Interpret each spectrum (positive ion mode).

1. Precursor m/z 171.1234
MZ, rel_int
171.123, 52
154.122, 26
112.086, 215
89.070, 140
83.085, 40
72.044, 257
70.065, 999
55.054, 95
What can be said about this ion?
Main product ions: 112.086 C5H10N3+, 89.070 C3H9N2O+, 72.044 C3H6NO+, 70.065 C4H8N+. Ion C7H15N4O+, likely [M+H]+ of C7H14N4O; structure open. The spectrum may be mixed. Eluted at 4.9 min. Energy setting: 35.
Structure candidates for C7H14N4O [M+H]+, most likely first: 0.14 CC(=O)NC1CCCN1C(=N)N (in silico); 0.06 CC(=O)NCCC1CN=C(N)N1; 0.03 CNC(=O)C1CCCN1C(=N)N (in silico); 0.03 N=C(N)N1CCCC1CC(N)=O (in silico); 0.74 none of these

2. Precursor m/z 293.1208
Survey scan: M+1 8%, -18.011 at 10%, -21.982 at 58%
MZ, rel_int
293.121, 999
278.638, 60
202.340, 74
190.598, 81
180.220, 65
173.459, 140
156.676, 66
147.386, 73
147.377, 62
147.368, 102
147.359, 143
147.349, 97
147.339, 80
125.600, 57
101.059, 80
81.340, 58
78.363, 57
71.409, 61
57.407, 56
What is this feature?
Ion formula probably C11H18N4NaO4+. A better scan would help confirm this. Eluted at 4.9 min. Energy setting: 35.

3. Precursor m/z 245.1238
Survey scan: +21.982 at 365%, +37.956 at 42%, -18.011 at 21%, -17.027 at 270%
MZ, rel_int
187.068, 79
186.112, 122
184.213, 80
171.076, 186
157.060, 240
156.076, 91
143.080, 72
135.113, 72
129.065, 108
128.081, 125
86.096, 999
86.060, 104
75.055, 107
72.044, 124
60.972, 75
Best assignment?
Fragments: 171.076 C7H11N2O3+, 157.060 C6H9N2O3+, 86.096 C5H12N+. Ion C9H17N4O4+, likely [M+H]+ of C9H16N4O4; structure open. Likely class: Carboxylic acids and derivatives. Eluted at 4.9 min. Energy setting: 35.

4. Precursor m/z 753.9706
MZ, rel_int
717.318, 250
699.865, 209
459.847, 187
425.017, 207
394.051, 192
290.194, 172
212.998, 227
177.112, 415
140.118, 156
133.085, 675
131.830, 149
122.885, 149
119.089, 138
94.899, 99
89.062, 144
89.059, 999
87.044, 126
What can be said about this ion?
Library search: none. No confident formula. The spectrum may be mixed. Eluted at 4.9 min. Energy setting: 35.

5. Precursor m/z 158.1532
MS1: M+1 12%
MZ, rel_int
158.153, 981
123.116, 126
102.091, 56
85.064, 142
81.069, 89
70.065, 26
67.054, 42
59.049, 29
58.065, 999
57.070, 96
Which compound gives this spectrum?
Fragment formulas: 123.116 C9H15+, 102.091 C5H12NO+, 85.064 C5H9O+, 81.069 C6H9+, 58.065 C3H8N+, 57.070 C4H9+. [M+H]+ of C9H19NO, probably 2,2,6,6-Tetramethyl-4-piperidinol, CC1(C)CC(O)CC(C)(C)N1. Eluted at 4.9 min. Energy setting: 35.
Structure candidates for C9H19NO [M+H]+, most likely first: 0.76 2,2,6,6-Tetramethyl-4-piperidinol, CC1(C)CC(O)CC(C)(C)N1; 0.24 none of these

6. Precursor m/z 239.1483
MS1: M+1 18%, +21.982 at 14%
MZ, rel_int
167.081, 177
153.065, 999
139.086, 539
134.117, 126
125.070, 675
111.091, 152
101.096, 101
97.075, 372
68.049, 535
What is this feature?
Ion formula probably C10H23O6+. May be an in-source fragment. Much of the strong signal is not assigned to this ion. Eluted at 4.9 min. Energy setting: 35.

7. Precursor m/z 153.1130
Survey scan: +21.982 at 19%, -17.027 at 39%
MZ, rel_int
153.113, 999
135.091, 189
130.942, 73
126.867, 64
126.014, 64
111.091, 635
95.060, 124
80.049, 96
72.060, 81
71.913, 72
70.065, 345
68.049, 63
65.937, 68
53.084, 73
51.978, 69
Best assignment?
Ion formula probably C7H13N4+. Eluted at 4.9 min. Energy setting: 35.
Structure candidates for C7H12N4 [M+H]+, most likely first: 0.07 5,8-dimethyl-6,7-dihydro-1,2,4-triazocin-3-amine, CC1=NN=C(N)N=C(C)CC1; 0.07 4-methyl-6-propan-2-yl-1,3,5-triazin-2-amine, Cc1nc(N)nc(C(C)C)n1; 0.04 5,8-dimethyl-1,2-dihydro-1,2,4-triazocin-3-amine, Cc1ccc(C)[nH][nH]c(N)n1; 0.82 none of these

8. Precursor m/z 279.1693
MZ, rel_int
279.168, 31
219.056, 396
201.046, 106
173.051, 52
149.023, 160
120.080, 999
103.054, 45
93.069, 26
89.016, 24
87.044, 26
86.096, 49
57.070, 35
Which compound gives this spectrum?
Main product ions: 149.023 C8H5O3+, 120.080 C8H10N+. Ion formula probably C15H23N2O3+. The spectrum may be mixed. Eluted at 4.9 min. Energy setting: 35.

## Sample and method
Organism or sample type: Homo sapiens
Acquired on: Obitrap ID-X Tribrid
Decomposition stage: Fresh
Time: 2-10 days (fresh, pre-placement)
Material: tibial bone
Clinical group: deceased body donor
Method: HILIC, positive ESI, metabolomics
Study: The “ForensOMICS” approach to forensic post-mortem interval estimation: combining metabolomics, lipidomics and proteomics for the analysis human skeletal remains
